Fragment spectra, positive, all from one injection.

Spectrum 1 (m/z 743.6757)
{95.0850, 30} "C7H11+"
{97.1004, 27} "C7H13+"
{109.1009, 35} "C8H13+"
{111.1162, 23} "C8H15+"
{123.1166, 25} "C9H15+"
{221.0478, 29}
{237.0414, 16}
{383.1815, 22}
{384.3247, 74} "C26H42NO+"
{386.3401, 100}
{401.3511, 37}
{403.3676, 34} "C26H47N2O+"
{605.2343, 93}
{674.3052, 70}
Annotation: Best ion formula, uncertain: C49H88N2NaO+. A better scan would help confirm this. Eluted at 31.1 min.

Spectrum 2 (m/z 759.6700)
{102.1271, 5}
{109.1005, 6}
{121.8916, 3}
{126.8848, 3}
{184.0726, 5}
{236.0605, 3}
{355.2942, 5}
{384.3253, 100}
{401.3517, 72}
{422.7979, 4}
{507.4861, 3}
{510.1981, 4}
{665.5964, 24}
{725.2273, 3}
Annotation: Low-mass fragments fit 109.1005 C8H13+, 102.1271 C6H16N+. Candidate ion formulas, none certain: C44H92N2O5P+ 0.12. Eluted at 31.1 min.

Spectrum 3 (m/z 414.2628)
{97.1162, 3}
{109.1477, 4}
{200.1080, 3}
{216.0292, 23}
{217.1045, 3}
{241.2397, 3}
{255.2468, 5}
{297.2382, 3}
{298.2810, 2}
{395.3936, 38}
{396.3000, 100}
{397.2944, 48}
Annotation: Ion formula C25H36NO4+; adduct and structure open. A better scan would help confirm this. Much of the strong signal is not assigned to this ion. Eluted at 30.9 min.

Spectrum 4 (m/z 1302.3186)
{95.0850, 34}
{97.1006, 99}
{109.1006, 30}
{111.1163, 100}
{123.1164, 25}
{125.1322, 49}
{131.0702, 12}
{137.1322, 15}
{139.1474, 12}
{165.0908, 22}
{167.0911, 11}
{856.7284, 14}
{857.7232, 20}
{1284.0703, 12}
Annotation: Low-mass fragments fit 139.1474 C10H19+, 137.1322 C10H17+, 131.0702 C6H11O3+, 125.1322 C9H17+, 123.1164 C9H15+, 111.1163 C8H15+, 109.1006 C8H13+, 97.1006 C7H13+, 95.0850 C7H11+. Eluted at 31.2 min.

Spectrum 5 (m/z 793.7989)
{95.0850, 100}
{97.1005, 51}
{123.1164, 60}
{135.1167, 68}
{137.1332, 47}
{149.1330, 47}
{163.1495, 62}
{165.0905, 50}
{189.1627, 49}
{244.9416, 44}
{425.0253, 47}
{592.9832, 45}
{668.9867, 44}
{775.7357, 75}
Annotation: Best ion formula, uncertain: C52H105O4+. A better scan would help confirm this. Eluted at 30.8 min.

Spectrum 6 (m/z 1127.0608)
{93.9848, 22}
{95.0852, 100} "C7H11+"
{107.0850, 53} "C8H11+"
{109.1009, 74} "C8H13+"
{121.1009, 73} "C9H13+"
{123.1169, 47} "C9H15+"
{135.1166, 38} "C10H15+"
{137.1320, 31} "C10H17+"
{149.1326, 52} "C11H17+"
{161.1326, 27} "C12H17+"
{467.7599, 23}
{784.6312, 23}
{785.6000, 22}
{1022.9150, 22}
Annotation: Best ion formula, uncertain: C73H140NO6+. Eluted at 30.7 min.

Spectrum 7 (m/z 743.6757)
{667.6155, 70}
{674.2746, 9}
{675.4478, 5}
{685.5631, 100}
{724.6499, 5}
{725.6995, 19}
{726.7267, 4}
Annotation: Ion formula C49H88N2NaO+; adduct and structure open. A better scan would help confirm this. Eluted at 31.1 min.

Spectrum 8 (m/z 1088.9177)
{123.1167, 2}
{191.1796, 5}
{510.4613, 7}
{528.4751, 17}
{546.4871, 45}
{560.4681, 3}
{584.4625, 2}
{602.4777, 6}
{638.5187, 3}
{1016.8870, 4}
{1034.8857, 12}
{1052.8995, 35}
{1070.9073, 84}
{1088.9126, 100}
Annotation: Mass differences fit H2O to 1070.9073, 2 H2O to 1052.8995, 3 H2O to 1034.8857. Eluted at 30.7 min.

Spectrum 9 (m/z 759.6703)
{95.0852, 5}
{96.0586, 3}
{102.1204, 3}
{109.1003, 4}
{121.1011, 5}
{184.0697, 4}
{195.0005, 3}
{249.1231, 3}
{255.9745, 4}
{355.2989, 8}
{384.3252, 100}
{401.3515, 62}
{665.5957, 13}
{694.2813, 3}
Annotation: Candidate ion formulas, none certain: C44H92N2O5P+ 0.15; C46H87N4O4+ 0.08. Eluted at 31.0 min.

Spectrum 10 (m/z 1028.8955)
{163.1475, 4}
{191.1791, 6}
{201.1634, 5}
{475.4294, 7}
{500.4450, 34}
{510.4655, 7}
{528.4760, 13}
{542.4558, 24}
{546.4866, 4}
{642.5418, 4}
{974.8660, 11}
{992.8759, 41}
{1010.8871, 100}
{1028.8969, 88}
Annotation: Mass differences fit H2O to 1010.8871, 2 H2O to 992.8759, 3 H2O to 974.8660. Eluted at 30.9 min.

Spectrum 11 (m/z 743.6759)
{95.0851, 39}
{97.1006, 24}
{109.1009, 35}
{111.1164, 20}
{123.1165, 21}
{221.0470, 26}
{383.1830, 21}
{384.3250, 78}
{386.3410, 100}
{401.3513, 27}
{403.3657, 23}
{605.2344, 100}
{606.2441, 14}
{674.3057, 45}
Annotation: Low-mass fragments fit 123.1165 C9H15+, 111.1164 C8H15+, 109.1009 C8H13+, 97.1006 C7H13+, 95.0851 C7H11+. Eluted at 30.8 min.

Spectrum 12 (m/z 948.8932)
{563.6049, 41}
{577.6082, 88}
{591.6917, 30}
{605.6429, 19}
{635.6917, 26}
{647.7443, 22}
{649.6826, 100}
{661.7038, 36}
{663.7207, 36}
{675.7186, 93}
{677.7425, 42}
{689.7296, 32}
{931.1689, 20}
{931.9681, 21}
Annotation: Best ion formula, uncertain: C60H118NO6+. Eluted at 31.0 min.

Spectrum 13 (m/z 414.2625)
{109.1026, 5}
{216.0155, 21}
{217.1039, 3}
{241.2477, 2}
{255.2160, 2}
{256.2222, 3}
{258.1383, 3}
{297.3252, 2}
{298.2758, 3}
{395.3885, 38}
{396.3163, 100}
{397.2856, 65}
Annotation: Ion formula C25H36NO4+; adduct and structure open. A better scan would help confirm this. Much of the strong signal is not assigned to this ion. Eluted at 31.1 min.

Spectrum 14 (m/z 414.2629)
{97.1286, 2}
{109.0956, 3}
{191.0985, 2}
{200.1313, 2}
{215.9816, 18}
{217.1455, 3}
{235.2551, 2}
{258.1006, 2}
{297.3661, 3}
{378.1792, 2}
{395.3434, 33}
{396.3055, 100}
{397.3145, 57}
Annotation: Ion formula C25H36NO4+; adduct and structure open. A better scan would help confirm this. Much of the strong signal is not assigned to this ion. Eluted at 31.3 min.

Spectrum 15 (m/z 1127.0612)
{95.0850, 100} "C7H11+"
{96.0880, 30}
{107.0851, 37} "C8H11+"
{109.1006, 90} "C8H13+"
{121.1007, 56} "C9H13+"
{123.1162, 30} "C9H15+"
{135.1166, 36} "C10H15+"
{137.1326, 23} "C10H17+"
{147.1167, 25} "C11H15+"
{541.2070, 24}
{777.2725, 22}
{827.1011, 28}
{846.7701, 38}
{1109.7438, 22}
Annotation: C73H140NO6+; most likely C73H136O6 as [M+NH4]+. No structure assigned. Eluted at 30.7 min.

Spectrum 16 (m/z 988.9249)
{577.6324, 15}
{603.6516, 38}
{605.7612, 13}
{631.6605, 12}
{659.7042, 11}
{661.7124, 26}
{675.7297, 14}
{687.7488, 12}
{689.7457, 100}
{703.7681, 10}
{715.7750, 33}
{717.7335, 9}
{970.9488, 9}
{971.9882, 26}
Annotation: Best ion formula, uncertain: C63H122NO6+. Eluted at 31.3 min.

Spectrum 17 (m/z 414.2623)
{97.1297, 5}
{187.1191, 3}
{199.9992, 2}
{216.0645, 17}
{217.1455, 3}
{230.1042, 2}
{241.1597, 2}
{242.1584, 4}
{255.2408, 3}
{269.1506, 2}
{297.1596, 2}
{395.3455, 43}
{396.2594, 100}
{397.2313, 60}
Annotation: Best ion formula, uncertain: C25H36NO4+. Eluted at 30.8 min.

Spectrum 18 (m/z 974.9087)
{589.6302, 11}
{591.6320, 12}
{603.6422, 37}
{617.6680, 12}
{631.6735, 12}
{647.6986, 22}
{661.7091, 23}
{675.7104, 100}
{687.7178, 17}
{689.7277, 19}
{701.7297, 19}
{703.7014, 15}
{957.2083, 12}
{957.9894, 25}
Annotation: Best ion formula, uncertain: C62H120NO6+. Eluted at 30.9 min.

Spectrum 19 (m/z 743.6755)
{95.0851, 38} "C7H11+"
{97.1008, 30} "C7H13+"
{109.1008, 36} "C8H13+"
{111.1163, 21} "C8H15+"
{123.1165, 28} "C9H15+"
{221.0468, 29}
{237.0421, 23}
{383.1848, 18}
{384.3250, 94} "C26H42NO+"
{386.3401, 100}
{401.3519, 42} "C26H45N2O+"
{403.3669, 44} "C26H47N2O+"
{605.2340, 90}
{674.3038, 86}
Annotation: Best ion formula, uncertain: C49H88N2NaO+. A better scan would help confirm this. Eluted at 31.0 min.

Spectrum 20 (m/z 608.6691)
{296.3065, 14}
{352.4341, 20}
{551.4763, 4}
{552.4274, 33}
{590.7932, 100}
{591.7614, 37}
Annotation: Reads as inorganic or metal-containing ion. A better scan would help confirm this. Eluted at 31.3 min.

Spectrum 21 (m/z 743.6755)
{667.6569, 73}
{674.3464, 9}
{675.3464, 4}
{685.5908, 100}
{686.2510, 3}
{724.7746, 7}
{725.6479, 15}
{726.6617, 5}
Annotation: Best ion formula, uncertain: C49H88N2NaO+. A better scan would help confirm this. Eluted at 31.0 min.

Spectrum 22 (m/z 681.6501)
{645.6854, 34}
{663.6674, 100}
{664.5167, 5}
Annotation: Reads as inorganic or metal-containing ion. Eluted at 31.1 min.

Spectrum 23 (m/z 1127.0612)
{807.9194, 5}
{846.9846, 11}
{860.8576, 7}
{862.7512, 5}
{1069.0587, 5} "C71H138NO4+ (C2H2O2 lost)"
{1083.2039, 4}
{1085.1097, 7}
{1093.0510, 6}
{1097.0725, 6}
{1101.0411, 5}
{1111.0454, 100} "C73H138O6+•"
{1112.0527, 49}
{1112.8781, 5}
{1119.6259, 6}
Annotation: Best ion formula, uncertain: C73H140NO6+. Eluted at 30.7 min.

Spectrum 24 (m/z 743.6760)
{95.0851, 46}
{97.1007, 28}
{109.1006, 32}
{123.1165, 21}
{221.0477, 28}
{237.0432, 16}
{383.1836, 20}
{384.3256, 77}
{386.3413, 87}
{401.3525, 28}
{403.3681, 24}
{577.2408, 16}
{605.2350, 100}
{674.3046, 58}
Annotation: Low-mass fragments fit 123.1165 C9H15+, 109.1006 C8H13+, 97.1007 C7H13+, 95.0851 C7H11+. Eluted at 31.3 min.

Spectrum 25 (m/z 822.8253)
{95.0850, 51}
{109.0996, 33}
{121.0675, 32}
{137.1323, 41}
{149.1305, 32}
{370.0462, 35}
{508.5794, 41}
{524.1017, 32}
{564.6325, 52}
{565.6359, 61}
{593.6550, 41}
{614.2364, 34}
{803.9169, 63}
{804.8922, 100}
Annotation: Best ion formula, uncertain: C53H108NO4+. A better scan would help confirm this. Eluted at 30.8 min.

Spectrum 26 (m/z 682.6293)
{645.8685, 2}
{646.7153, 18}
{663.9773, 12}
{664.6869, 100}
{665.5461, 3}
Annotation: Best ion formula, uncertain: C42H84NO5+. A better scan would help confirm this. Much of the strong signal is not assigned to this ion. Eluted at 31.0 min.

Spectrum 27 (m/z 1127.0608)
{481.4689, 1}
{599.5398, 1}
{681.7505, 1}
{698.6476, 3}
{870.9689, 1} "C61H124N+"
{886.2594, 1}
{887.0484, 1}
{1068.7887, 2}
{1081.2422, 2}
{1090.8905, 3}
{1095.0973, 1}
{1109.0328, 27} "C73H136O6+•"
{1110.1630, 14}
{1127.0652, 100} "C73H140NO6+ (precursor)"
Annotation: Best ion formula, uncertain: C73H140NO6+. Eluted at 30.7 min.

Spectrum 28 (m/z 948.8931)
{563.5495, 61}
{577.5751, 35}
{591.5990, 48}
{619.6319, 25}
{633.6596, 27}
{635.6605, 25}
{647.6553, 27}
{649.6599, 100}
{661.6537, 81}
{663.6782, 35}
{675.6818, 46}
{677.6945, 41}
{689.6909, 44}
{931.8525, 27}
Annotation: Best ion formula, uncertain: C60H118NO6+. Eluted at 30.8 min.

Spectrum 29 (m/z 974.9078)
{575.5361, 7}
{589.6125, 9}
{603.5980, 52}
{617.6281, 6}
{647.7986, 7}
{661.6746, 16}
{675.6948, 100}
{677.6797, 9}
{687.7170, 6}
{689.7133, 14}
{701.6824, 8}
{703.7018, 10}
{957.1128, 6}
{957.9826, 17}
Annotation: Best ion formula, uncertain: C62H120NO6+. Eluted at 31.0 min.

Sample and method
Source given for the study: soil microbial community
Instrument: LTQ Orbitrap Velos Pro
Preparation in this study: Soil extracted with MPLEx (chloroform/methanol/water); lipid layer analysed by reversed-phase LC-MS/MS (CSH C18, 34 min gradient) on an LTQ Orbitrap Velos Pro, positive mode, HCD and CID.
Sample: material: arid grassland soil; time: 30 min after wet-up; method: LC-MS/MS positive mode, reversed-phase lipidomics; treatment: rewetting with water to 19% gravimetric water
Project: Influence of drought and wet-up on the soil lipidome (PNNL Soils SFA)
Keywords: soil lipidomics, drought, wet-up
MassIVE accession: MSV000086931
